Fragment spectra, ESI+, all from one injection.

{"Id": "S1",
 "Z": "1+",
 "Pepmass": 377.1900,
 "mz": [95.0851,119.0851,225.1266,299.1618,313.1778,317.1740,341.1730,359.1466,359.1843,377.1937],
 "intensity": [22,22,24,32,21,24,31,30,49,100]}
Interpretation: By mass alone: 119.0851 C9H11+, 95.0851 C7H11+. It comes off at 7.1 min.

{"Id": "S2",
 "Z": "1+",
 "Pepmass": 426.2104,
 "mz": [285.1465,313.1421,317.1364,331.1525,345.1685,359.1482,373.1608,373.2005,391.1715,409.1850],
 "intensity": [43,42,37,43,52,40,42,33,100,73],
 "annotation": ["C18H21O3+","C19H21O4+","C18H21O5+","C19H23O5+ (C2H9NO3 lost)","C20H25O5+ (CH7NO3 lost)","C20H23O6+ (CH9NO2 lost)","","","","C21H29O8+ (NH3 lost)"]}
Interpretation: Likely formula C21H28O8 ([M+NH4]+, ion C21H32NO8+). It comes off at 6.5 min.

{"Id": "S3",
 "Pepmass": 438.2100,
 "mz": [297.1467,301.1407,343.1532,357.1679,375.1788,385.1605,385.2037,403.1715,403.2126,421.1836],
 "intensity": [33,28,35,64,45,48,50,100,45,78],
 "annotation": ["C19H21O3+","","C20H23O5+ (C2H9NO3 lost)","C21H25O5+ (CH7NO3 lost)","C21H27O6+ (CH5NO2 lost)","","","","","C22H29O8+ (NH3 lost)"]}
Interpretation: Likely formula C22H28O8 ([M+NH4]+, ion C22H32NO8+). It comes off at 6.5 min.

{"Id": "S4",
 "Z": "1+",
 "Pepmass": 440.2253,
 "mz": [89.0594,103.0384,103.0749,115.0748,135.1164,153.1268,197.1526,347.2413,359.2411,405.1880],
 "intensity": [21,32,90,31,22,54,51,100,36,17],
 "annotation": ["C4H9O2+","C4H7O3+","C5H11O2+","C6H11O2+","C10H15+","C10H17O+","C12H21O2+","","","C22H29O7+ (H2O + NH3 lost)"]}
Interpretation: Likely formula C22H30O8 ([M+NH4]+, ion C22H34NO8+). A better scan would help confirm this. It comes off at 7.2 min.

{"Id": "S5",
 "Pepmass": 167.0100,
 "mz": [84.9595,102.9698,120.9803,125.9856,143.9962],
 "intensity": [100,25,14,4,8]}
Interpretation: Likely calcium adduct ion: CaC3H8N2O2Na+. It comes off at 7.1 min.

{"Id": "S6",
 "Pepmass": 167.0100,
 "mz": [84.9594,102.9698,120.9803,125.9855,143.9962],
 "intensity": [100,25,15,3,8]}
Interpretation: Likely calcium adduct ion: CaC3H8N2O2Na+. It comes off at 6.5 min.

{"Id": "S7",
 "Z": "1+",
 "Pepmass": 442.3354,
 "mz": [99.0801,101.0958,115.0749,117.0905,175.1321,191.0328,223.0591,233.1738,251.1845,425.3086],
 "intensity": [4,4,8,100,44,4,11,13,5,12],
 "annotation": ["C6H11O+","","C6H11O2+","C6H13O2+","C9H19O3+","","","C12H25O4+","C12H27O5+","C21H45O8+ (NH3 lost)"]}
Interpretation: Likely PPG (7), CC(O)COC(C)COC(C)COC(C)COC(C)COC(C)COC(C)CO (C21H44O8, [M+NH4]+). Class: Organooxygen compounds. It comes off at 6.9 min.
Possible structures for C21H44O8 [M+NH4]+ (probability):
  0.74 PPG (7), CC(O)COC(C)COC(C)COC(C)COC(C)COC(C)COC(C)CO
  0.04 CC(O)COCC(C)OCC(C)OCC(C)OCC(C)OCC(C)OCC(C)O
  0.22 none of these

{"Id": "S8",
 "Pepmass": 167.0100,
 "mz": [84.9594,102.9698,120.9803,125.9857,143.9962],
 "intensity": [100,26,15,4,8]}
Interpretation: Likely calcium adduct ion: CaC3H8N2O2Na+. It comes off at 6.6 min.

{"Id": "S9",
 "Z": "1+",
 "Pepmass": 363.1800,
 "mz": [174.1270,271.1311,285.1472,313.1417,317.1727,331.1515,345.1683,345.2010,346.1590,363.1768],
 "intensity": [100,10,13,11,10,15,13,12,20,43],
 "annotation": ["C12H16N+","C15H17N3O2+•","","","","","C21H21N4O+ (H2O lost)","","","precursor"]}
Interpretation: Best ion formula, uncertain: C21H23N4O2+. It comes off at 7.5 min.

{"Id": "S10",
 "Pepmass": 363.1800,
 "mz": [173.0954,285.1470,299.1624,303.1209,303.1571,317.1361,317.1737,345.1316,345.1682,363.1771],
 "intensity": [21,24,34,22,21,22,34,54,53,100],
 "annotation": ["C12H13O+","C18H21O3+ (C2H6O3 lost)","C19H23O3+ (CH2O2 + H2O lost)","C17H19O5+ (C3H8O lost)","C18H23O4+ (C2H4O2 lost)","C18H21O5+ (C2H6O lost)","C19H25O4+ (CH2O2 lost)","","C20H25O5+ (H2O lost)","precursor"]}
Interpretation: Likely formula C20H26O6 ([M+H]+, ion C20H27O6+). A better scan would help confirm this. It comes off at 6.5 min.

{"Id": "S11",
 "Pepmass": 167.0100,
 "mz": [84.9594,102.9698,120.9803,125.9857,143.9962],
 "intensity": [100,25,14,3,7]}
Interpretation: Likely calcium adduct ion: CaC3H8N2O2Na+. It comes off at 6.9 min.

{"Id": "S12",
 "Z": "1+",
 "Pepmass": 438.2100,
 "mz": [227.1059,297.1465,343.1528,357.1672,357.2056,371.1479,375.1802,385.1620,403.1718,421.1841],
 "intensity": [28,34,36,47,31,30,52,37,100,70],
 "annotation": ["C15H15O2+","C19H21O3+","C20H23O5+ (C2H9NO3 lost)","C21H25O5+ (CH7NO3 lost)","","C21H23O6+ (CH9NO2 lost)","","C22H25O6+ (2 H2O + NH3 lost)","","C22H29O8+ (NH3 lost)"]}
Interpretation: Likely formula C22H28O8 ([M+NH4]+, ion C22H32NO8+). It comes off at 6.7 min.

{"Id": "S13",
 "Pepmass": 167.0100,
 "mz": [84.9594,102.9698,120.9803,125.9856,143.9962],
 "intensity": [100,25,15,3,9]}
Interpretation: Likely calcium adduct ion: CaC3H8N2O2Na+. It comes off at 7.4 min.

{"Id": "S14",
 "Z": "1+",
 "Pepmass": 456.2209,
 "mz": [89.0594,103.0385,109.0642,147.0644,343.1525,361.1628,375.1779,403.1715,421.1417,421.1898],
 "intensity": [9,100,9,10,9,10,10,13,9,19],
 "annotation": ["C4H9O2+","C4H7O3+","C7H9O+","C6H11O4+","C20H23O5+","C20H25O6+ (C2H9NO3 lost)","C21H27O6+ (CH7NO3 lost)","","",""]}
Interpretation: Best ion formula, uncertain: C22H34NO9+. It comes off at 6.3 min.

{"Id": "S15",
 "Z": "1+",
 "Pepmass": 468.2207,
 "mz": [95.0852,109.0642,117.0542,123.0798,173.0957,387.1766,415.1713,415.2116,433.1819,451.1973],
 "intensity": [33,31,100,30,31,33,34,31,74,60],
 "annotation": ["C7H11+","C7H9O+","C5H9O3+","C8H11O+","C12H13O+","","","","",""]}
Interpretation: Best ion formula, uncertain: C23H34NO9+. It comes off at 6.7 min.

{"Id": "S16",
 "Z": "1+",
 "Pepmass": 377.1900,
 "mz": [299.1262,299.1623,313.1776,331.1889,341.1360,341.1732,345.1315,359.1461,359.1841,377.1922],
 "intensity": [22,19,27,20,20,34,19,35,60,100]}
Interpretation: No annotation. It comes off at 6.6 min.

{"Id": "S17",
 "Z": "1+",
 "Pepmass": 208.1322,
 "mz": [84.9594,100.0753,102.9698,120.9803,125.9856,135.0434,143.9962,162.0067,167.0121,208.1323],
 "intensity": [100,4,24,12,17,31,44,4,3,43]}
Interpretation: Best ion formula, uncertain: C12H18NO2+. This spectrum alone may not be enough to confirm it. Some main peaks are unassigned, so the spectrum may be mixed. It comes off at 6.6 min.

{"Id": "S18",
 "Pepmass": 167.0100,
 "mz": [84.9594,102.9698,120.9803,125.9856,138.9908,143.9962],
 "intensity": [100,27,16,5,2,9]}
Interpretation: Likely calcium adduct ion: CaC3H8N2O2Na+. It comes off at 7.5 min.

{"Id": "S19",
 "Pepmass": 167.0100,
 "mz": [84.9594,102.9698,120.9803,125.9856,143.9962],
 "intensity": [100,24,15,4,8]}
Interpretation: Likely calcium adduct ion: CaC3H8N2O2Na+. It comes off at 6.3 min.

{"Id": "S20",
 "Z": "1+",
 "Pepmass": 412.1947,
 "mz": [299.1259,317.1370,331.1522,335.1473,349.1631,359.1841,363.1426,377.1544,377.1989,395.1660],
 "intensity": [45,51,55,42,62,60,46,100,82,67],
 "annotation": ["C18H19O4+","C18H21O5+ (C2H9NO3 lost)","C19H23O5+ (CH7NO3 lost)","C18H23O6+ (C2H7NO2 lost)","C19H25O6+ (CH5NO2 lost)","","C19H23O7+ (CH7NO lost)","","",""]}
Interpretation: Likely formula C20H26O8 ([M+NH4]+, ion C20H30NO8+). It comes off at 6.7 min.

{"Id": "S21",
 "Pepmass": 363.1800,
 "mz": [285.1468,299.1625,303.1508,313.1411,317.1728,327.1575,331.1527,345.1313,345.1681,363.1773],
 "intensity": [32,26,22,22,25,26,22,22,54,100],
 "annotation": ["C18H21O3+ (C2H6O3 lost)","C19H23O3+ (CH2O2 + H2O lost)","","C19H21O4+ (CH6O2 lost)","C19H25O4+ (CH2O2 lost)","C20H23O4+ (2 H2O lost)","C19H23O5+ (CH4O lost)","","C20H25O5+ (H2O lost)","precursor"]}
Interpretation: Likely formula C20H26O6 ([M+H]+, ion C20H27O6+). A better scan would help confirm this. It comes off at 6.9 min.

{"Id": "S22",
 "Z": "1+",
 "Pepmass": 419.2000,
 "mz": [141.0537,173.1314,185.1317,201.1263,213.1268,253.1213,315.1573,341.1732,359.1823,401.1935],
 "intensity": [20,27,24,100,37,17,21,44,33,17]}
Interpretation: By mass alone: 173.1314 C13H17+, 141.0537 C7H9O3+. It comes off at 7.5 min.

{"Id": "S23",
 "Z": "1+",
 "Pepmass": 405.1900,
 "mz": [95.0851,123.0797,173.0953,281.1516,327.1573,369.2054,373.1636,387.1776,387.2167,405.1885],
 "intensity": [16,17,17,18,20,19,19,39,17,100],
 "annotation": ["C7H11+","C8H11O+","C12H13O+","C19H21O2+","C20H23O4+ (C2H6O3 lost)","","C21H25O6+ (CH4O lost)","C22H27O6+ (H2O lost)","","precursor"]}
Interpretation: Best ion formula, uncertain: C22H29O7+. It comes off at 6.9 min.

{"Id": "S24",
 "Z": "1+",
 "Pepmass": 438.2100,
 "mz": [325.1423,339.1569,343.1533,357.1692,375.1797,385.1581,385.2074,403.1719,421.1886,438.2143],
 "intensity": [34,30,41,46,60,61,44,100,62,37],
 "annotation": ["C20H21O4+","C21H23O4+ (CH9NO4 lost)","C20H23O5+ (C2H9NO3 lost)","C21H25O5+ (CH7NO3 lost)","C21H27O6+ (CH5NO2 lost)","","C19H31NO7+•","","","precursor"]}
Interpretation: Composition C22H32NO8+; not identified further. It comes off at 6.3 min.

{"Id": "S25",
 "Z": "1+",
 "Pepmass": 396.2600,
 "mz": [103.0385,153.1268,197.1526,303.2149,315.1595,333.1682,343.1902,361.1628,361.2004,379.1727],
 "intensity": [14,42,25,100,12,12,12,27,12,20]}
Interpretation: By mass alone: 153.1268 C10H17O+, 103.0385 C4H7O3+. It comes off at 7.2 min.

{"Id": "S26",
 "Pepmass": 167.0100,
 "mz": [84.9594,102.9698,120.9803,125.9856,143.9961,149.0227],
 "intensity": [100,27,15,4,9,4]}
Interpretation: Likely calcium adduct ion: CaC3H8N2O2Na+. It comes off at 6.4 min.

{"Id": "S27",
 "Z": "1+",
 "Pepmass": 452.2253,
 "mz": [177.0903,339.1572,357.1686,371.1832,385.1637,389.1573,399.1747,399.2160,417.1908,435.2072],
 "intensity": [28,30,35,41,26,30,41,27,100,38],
 "annotation": ["C11H13O2+","C21H23O4+","C21H25O5+ (C2H9NO3 lost)","C22H27O5+ (CH7NO3 lost)","C22H25O6+ (CH9NO2 lost)","C21H25O7+ (C2H9NO lost)","","","",""]}
Interpretation: Likely formula C23H30O8 ([M+NH4]+, ion C23H34NO8+). It comes off at 6.6 min.

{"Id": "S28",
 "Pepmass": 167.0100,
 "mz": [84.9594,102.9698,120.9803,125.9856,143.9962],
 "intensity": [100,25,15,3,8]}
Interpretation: Likely calcium adduct ion: CaC3H8N2O2Na+. It comes off at 7.0 min.

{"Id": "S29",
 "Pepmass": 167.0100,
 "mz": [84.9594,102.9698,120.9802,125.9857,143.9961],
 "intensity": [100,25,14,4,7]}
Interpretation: Likely calcium adduct ion: CaC3H8N2O2Na+. It comes off at 7.3 min.

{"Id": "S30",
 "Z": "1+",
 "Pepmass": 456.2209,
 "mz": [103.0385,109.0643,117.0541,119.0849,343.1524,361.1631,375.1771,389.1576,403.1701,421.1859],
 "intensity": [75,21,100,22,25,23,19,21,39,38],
 "annotation": ["C4H7O3+","C7H9O+","C5H9O3+","C9H11+","C20H23O5+","C20H25O6+ (C2H9NO3 lost)","","C21H25O7+ (CH9NO2 lost)","",""]}
Interpretation: Best ion formula, uncertain: C22H34NO9+. It comes off at 6.4 min.

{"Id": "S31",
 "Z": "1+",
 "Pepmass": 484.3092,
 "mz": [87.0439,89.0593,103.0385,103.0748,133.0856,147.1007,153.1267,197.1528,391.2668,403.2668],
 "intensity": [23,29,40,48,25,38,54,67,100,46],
 "annotation": ["C4H7O2+","C4H9O2+","C4H7O3+","C5H11O2+","C6H13O3+","C7H15O3+","C10H17O+","C12H21O2+","C20H39O7+ (C2H7NO3 lost)","C21H39O7+ (CH7NO3 lost)"]}
Interpretation: Likely formula C22H42O10 ([M+NH4]+, ion C22H46NO10+). It comes off at 7.4 min.

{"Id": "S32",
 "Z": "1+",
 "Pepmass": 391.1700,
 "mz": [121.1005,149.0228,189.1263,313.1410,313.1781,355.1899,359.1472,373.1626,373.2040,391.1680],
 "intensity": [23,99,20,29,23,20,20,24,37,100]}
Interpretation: By mass alone: 121.1005 C9H13+. It comes off at 6.8 min.

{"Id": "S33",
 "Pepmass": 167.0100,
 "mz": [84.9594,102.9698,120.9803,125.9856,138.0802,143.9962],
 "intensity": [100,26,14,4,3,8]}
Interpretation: Likely calcium adduct ion: CaC3H8N2O2Na+. It comes off at 6.7 min.

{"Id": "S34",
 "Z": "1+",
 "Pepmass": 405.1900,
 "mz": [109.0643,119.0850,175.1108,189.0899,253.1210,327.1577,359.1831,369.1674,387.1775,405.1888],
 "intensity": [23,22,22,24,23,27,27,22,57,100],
 "annotation": ["C7H9O+","C9H11+","C12H15O+","C12H13O2+","C17H17O2+","C20H23O4+ (C2H6O3 lost)","C21H27O5+ (CH2O2 lost)","C22H25O5+ (2 H2O lost)","C22H27O6+ (H2O lost)","precursor"]}
Interpretation: Best ion formula, uncertain: C22H29O7+. It comes off at 6.8 min.

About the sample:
Source given for the study: environmental samples
MS platform: Q Exactive
Extract: solid phase extraction (PPL), methanol
Method: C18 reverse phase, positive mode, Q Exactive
Material: soil dissolved organic matter
Dataset: Soil DOM
Accession: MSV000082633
